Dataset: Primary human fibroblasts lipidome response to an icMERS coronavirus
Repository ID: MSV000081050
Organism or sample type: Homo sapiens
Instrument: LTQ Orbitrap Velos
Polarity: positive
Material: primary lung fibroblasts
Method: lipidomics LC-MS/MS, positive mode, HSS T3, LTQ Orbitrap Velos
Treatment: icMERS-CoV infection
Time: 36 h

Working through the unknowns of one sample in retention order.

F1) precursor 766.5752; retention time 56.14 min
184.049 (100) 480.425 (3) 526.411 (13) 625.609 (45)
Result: Best ion formula, uncertain: C44H81NO7P+. Class: Glycerophospholipids.

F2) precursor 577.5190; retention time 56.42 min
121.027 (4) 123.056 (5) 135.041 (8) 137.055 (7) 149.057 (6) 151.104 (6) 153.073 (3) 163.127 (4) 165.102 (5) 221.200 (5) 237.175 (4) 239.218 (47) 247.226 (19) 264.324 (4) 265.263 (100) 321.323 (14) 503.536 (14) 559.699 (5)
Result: Composition C37H69O4+; not identified further. This scan alone may not settle the call. Some main peaks are unassigned, so the spectrum may be mixed.

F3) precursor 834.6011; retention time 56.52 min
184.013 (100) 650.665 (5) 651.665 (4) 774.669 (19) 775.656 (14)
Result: Best ion formula, uncertain: C48H85NO8P+.

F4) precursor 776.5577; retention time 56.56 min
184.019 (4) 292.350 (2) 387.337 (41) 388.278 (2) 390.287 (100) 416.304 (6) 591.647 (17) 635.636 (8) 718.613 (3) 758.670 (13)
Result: Composition C45H79NO7P+; not identified further. This scan alone may not settle the call.

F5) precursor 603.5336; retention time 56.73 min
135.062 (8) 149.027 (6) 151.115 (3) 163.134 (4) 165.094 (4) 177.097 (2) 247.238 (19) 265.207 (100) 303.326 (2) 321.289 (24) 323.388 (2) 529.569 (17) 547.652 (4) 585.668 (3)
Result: Composition C39H71O4+; not identified further. This scan alone may not settle the call. Some main peaks are unassigned, so the spectrum may be mixed.

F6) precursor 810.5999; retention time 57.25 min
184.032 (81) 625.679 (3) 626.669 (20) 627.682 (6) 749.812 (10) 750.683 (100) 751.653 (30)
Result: Best ion formula, uncertain: C46H85NO8P+. This scan alone may not settle the call. Some main peaks are unassigned, so the spectrum may be mixed.

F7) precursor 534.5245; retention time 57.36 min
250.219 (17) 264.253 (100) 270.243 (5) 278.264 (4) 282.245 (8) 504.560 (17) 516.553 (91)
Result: Composition C35H68NO2+; not identified further. This scan alone may not settle the call. Some main peaks are unassigned, so the spectrum may be mixed.

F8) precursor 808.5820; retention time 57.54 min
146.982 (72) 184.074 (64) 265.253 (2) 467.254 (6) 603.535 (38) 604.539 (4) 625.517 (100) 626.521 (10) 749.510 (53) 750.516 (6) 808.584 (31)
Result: Composition C44H84NNaO8P+; not identified further. Class: Glycerophospholipids.

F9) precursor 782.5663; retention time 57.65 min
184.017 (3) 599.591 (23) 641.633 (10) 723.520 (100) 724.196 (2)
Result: Best ion formula, uncertain: C42H82NNaO8P+.

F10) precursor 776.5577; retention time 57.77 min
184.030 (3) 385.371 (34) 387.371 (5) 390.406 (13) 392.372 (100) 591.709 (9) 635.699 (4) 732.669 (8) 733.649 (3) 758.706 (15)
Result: Composition C45H79NO7P+; not identified further. This scan alone may not settle the call. Some main peaks are unassigned, so the spectrum may be mixed.

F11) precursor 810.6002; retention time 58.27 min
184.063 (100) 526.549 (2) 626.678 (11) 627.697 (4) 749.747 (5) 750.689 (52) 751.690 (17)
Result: Best ion formula, uncertain: C46H85NO8P+. This scan alone may not settle the call.

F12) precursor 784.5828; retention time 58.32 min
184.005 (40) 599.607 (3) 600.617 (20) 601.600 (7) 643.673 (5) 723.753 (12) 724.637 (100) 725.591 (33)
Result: Best ion formula, uncertain: C42H84NNaO8P+. Some main peaks are unassigned, so the spectrum may be mixed.

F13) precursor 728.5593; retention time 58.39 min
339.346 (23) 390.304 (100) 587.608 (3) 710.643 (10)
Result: Tentatively the lipid PE 36:1 (C41H80NO8P, [M+H-H2O]+). This scan alone may not settle the call.

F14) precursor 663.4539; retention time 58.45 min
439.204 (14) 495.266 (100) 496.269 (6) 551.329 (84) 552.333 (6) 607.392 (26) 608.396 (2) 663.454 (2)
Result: [M+H]+ of C42H63O4P; best candidate, uncertain: Tris(2,4-di-tert-butylphenyl)phosphate, CC(C)(C)c1ccc(OP(=O)(Oc2ccc(C(C)(C)C)cc2C(C)(C)C)Oc2ccc(C(C)(C)C)cc2C(C)(C)C)c(C(C)(C)C)c1. Class: Organic phosphoric acids and derivatives.
Chance of each structure for C42H63O4P [M+H]+: Tris(2,4-di-tert-butylphenyl)phosphate, CC(C)(C)c1ccc(OP(=O)(Oc2ccc(C(C)(C)C)cc2C(C)(C)C)Oc2ccc(C(C)(C)C)cc2C(C)(C)C)c(C(C)(C)C)c1 64%; other 36%

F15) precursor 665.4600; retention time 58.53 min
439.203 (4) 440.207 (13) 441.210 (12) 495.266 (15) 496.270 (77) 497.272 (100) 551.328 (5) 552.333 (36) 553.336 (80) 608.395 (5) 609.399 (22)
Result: Best ion formula, uncertain: C42H64O4P+. What was isolated is the M+2 isotope of that ion.

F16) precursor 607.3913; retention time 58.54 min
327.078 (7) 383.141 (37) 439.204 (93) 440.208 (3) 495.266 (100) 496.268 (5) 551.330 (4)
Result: Likely formula C38H55O4P ([M+H]+, ion C38H56O4P+). Class: Organic phosphoric acids and derivatives.
Chance of each structure for C38H55O4P [M+H]+: CC(C)(C)c1ccc(OP(=O)(Oc2ccc(C(C)(C)C)cc2C(C)(C)C)Oc2ccc(C(C)(C)C)cc2C(C)(C)C)cc1 (in silico) 16%; (2-tert-butylphenyl) bis(2,4-ditert-butylphenyl) phosphate, CC(C)(C)c1ccc(OP(=O)(Oc2ccccc2C(C)(C)C)Oc2ccc(C(C)(C)C)cc2C(C)(C)C)c(C(C)(C)C)c1 4%; other 80%

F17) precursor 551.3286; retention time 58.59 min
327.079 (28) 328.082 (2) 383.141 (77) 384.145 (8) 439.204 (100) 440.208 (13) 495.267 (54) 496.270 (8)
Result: Tentatively bis(2,4-ditert-butylphenyl) phenyl phosphate, CC(C)(C)c1ccc(OP(=O)(Oc2ccccc2)Oc2ccc(C(C)(C)C)cc2C(C)(C)C)c(C(C)(C)C)c1 or a related isomer (C34H47O4P, [M+H]+). Class: Organic phosphoric acids and derivatives.
Chance of each structure for C34H47O4P [M+H]+: bis(2,4-ditert-butylphenyl) phenyl phosphate, CC(C)(C)c1ccc(OP(=O)(Oc2ccccc2)Oc2ccc(C(C)(C)C)cc2C(C)(C)C)c(C(C)(C)C)c1 33%; other 67%

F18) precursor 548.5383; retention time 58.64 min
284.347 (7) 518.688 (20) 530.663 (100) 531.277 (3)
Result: Composition C36H70NO2+; not identified further. This scan alone may not settle the call. Some main peaks are unassigned, so the spectrum may be mixed.

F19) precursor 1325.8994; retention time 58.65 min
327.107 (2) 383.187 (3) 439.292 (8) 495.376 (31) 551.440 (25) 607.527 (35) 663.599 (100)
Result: Best ion formula, uncertain: C84H127O8P2+. Another ion of the same compound would help confirm this. Some main peaks are unassigned, so the spectrum may be mixed.

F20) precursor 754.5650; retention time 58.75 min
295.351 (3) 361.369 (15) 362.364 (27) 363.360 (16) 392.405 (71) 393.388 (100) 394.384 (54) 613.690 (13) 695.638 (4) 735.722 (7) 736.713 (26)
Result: Best ion formula, uncertain: C43H79NO7P+. What was isolated is the M+2 isotope of that ion.

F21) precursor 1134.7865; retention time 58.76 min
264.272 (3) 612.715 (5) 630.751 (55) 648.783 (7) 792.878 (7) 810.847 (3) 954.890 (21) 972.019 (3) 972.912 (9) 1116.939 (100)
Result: Best ion formula, uncertain: C60H112NO18+. This scan alone may not settle the call. Some main peaks are unassigned, so the spectrum may be mixed.

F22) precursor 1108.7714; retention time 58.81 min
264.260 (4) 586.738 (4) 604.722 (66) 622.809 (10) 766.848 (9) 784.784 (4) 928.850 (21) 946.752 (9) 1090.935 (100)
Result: Best ion formula, uncertain: C58H110NO18+. This scan alone may not settle the call. Some main peaks are unassigned, so the spectrum may be mixed.

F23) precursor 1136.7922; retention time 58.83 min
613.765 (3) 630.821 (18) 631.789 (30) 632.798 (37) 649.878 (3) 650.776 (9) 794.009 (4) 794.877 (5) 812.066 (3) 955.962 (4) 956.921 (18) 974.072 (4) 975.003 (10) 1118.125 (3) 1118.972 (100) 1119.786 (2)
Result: Best ion formula, uncertain: C60H112NO18+. What was isolated is the M+2 isotope of that ion.

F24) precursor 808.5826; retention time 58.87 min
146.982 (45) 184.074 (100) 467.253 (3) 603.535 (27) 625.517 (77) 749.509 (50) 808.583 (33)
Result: Best ion formula, uncertain: C44H84NNaO8P+. Class: Glycerophospholipids. This scan alone may not settle the call.

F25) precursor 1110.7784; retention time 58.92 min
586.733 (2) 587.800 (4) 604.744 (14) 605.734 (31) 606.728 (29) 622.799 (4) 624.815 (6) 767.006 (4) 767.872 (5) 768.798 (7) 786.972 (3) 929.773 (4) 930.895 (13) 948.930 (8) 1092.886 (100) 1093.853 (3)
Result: Best ion formula, uncertain: C58H110NO18+. What was isolated is the M+2 isotope of that ion.
